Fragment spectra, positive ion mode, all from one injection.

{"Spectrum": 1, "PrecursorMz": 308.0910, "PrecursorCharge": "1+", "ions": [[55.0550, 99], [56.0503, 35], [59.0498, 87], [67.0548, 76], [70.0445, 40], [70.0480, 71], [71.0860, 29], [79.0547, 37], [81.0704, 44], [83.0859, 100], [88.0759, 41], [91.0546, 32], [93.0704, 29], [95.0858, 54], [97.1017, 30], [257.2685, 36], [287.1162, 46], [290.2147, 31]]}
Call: Fragments with one fitting formula: 97.1017 C7H13+, 95.0858 C7H11+, 93.0704 C7H9+, 91.0546 C7H7+, 88.0759 C4H10NO+, 83.0859 C6H11+, 81.0704 C6H9+, 79.0547 C6H7+, 71.0860 C5H11+, 67.0548 C5H7+, 59.0498 C3H7O+, 56.0503 C3H6N+, 55.0550 C4H7+. Possible markers: 91.0546 (benzyl or tropylium). Candidate ion formulas, none certain: C18H14NO4+ (score 0.23, explains 76%). Eluted at 5.6 min.

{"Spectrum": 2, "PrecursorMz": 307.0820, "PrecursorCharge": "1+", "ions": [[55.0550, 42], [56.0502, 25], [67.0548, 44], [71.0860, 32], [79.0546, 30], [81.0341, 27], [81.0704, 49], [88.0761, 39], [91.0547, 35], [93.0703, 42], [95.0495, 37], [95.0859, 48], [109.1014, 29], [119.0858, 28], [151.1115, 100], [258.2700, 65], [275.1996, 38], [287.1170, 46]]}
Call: Tentative composition C15H15O7+. This spectrum alone may not be enough to confirm it. Eluted at 5.6 min.

{"Spectrum": 3, "PrecursorMz": 368.2800, "PrecursorCharge": "1+", "ions": [[55.0549, 23, "C4H7+"], [67.0546, 45, "C5H7+"], [69.0702, 15, "C5H9+"], [69.9257, 26], [69.9296, 17], [79.0545, 18, "C6H7+"], [81.0701, 46, "C6H9+"], [85.0287, 37, "C4H5O2+"], [93.0697, 16, "C7H9+"], [95.0856, 44, "C7H11+"], [99.0805, 16, "C6H11O+"], [105.0695, 19, "C8H9+"], [180.1015, 72, "C10H14NO2+"], [184.0727, 19], [305.0863, 17], [308.2572, 100, "C19H34NO2+ (loss of C2H4O2)"], [345.0910, 61], [350.2310, 42]]}
Call: Tentative composition C21H38NO4+. Eluted at 5.6 min.

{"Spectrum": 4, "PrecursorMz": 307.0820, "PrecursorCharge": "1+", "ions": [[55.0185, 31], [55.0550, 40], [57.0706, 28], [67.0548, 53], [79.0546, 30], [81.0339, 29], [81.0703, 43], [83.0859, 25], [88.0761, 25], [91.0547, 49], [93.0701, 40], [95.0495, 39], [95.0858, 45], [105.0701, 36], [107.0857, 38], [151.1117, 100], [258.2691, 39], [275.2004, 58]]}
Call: Fragments with one fitting formula: 107.0857 C8H11+, 105.0701 C8H9+, 95.0858 C7H11+, 93.0701 C7H9+, 91.0547 C7H7+, 88.0761 C4H10NO+, 83.0859 C6H11+, 81.0703 C6H9+, 79.0546 C6H7+, 67.0548 C5H7+, 57.0706 C4H9+, 55.0550 C4H7+, 55.0185 C3H3O+. Possible markers: 91.0547 (benzyl or tropylium). Eluted at 5.7 min.

{"Spectrum": 5, "PrecursorMz": 344.2800, "PrecursorCharge": "1+", "ions": [[55.0550, 21, "C4H7+"], [67.0548, 27, "C5H7+"], [69.0707, 9, "C5H9+"], [81.0703, 14, "C6H9+"], [85.0289, 100, "C4H5O2+"], [91.0547, 22, "C7H7+"], [93.0703, 13, "C7H9+"], [95.0496, 10, "C6H7O+"], [95.0857, 14, "C7H11+"], [107.0857, 10, "C8H11+"], [121.1010, 10, "C9H13+"], [123.0804, 7, "C8H11O+"], [125.0962, 12, "C8H13O+"], [133.1005, 8, "C10H13+"], [153.0909, 8, "C9H13O2+"], [159.1166, 7, "C12H15+"], [291.1935, 11], [344.2767, 42, "C19H38NO4+ (precursor)"]]}
Call: Tentative composition C19H38NO4+. Eluted at 5.6 min.

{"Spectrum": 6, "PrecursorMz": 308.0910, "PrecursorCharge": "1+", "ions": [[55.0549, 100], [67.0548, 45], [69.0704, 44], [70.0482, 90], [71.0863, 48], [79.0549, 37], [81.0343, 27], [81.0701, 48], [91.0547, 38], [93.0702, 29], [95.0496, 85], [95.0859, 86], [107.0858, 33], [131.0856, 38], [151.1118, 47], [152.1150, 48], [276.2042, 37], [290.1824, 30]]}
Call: Fragments with one fitting formula: 107.0858 C8H11+, 95.0859 C7H11+, 93.0702 C7H9+, 91.0547 C7H7+, 81.0701 C6H9+, 79.0549 C6H7+, 71.0863 C5H11+, 69.0704 C5H9+, 67.0548 C5H7+, 55.0549 C4H7+. Possible markers: 91.0547 (benzyl or tropylium). Eluted at 5.6 min.

{"Spectrum": 7, "PrecursorMz": 344.2800, "PrecursorCharge": "1+", "ions": [[67.0548, 27, "C5H7+"], [79.0548, 27, "C6H7+"], [81.0703, 31, "C6H9+"], [91.0546, 14, "C7H7+"], [93.0702, 33, "C7H9+"], [95.0859, 26, "C7H11+"], [105.0701, 12, "C8H9+"], [107.0858, 19, "C8H11+"], [109.1013, 11, "C8H13+"], [121.1012, 34, "C9H13+"], [131.0855, 12, "C10H11+"], [133.1012, 12, "C10H13+"], [135.1168, 20, "C10H15+"], [255.1739, 13], [263.2002, 28, "C17H27O2+ (loss of C2H11NO2)"], [273.1845, 55], [291.1951, 100], [309.2056, 56]]}
Call: Ion formula C19H38NO4+; adduct and structure open. A better scan would help confirm this. Eluted at 5.7 min.

{"Spectrum": 8, "PrecursorMz": 372.3100, "PrecursorCharge": "1+", "ions": [[55.0549, 22, "C4H7+"], [57.0706, 15, "C4H9+"], [67.0547, 39, "C5H7+"], [69.0705, 15, "C5H9+"], [79.0547, 35, "C6H7+"], [81.0703, 65, "C6H9+"], [91.0545, 20, "C7H7+"], [93.0701, 65, "C7H9+"], [95.0855, 40, "C7H11+"], [105.0700, 21, "C8H9+"], [107.0491, 14, "C7H7O+"], [107.0856, 20, "C8H11+"], [109.1012, 17, "C8H13+"], [117.0696, 13, "C9H9+"], [352.1769, 50], [354.1709, 17], [355.2632, 16], [370.1875, 100]]}
Call: Tentative composition C21H42NO4+. Eluted at 5.7 min.

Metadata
Organism or sample type: Papio
Mass spectrometer: Q Exactive
Preparation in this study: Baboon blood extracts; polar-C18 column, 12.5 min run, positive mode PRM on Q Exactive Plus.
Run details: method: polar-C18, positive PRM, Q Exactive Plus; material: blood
Data set: Massive UTEP BB Pos PRM 04192019
